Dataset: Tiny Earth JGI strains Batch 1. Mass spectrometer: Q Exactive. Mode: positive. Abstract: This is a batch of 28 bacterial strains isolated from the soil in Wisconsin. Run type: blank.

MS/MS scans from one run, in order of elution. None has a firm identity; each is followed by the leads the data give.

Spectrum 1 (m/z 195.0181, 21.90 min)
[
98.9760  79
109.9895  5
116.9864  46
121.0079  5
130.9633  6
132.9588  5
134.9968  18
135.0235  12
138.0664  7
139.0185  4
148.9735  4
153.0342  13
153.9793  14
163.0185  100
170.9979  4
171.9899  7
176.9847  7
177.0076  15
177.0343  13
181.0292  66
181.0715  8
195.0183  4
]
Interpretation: Likely calcium adduct ion: CaC5H10NO3Na+. (p = 0.65)

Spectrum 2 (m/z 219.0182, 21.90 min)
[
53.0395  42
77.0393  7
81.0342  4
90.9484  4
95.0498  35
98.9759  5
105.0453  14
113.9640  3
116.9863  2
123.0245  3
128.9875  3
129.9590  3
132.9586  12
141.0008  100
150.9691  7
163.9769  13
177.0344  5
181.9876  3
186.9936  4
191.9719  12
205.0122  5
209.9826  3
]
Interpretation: Fragments with one fitting formula: 105.0453 C6H5N2+.

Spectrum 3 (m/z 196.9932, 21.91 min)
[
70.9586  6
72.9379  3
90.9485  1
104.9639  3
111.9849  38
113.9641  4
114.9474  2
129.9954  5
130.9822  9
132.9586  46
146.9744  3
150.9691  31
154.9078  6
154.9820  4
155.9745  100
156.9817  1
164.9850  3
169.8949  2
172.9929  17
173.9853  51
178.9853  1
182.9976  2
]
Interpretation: Likely inorganic or metal-containing ion. (p = 0.80)
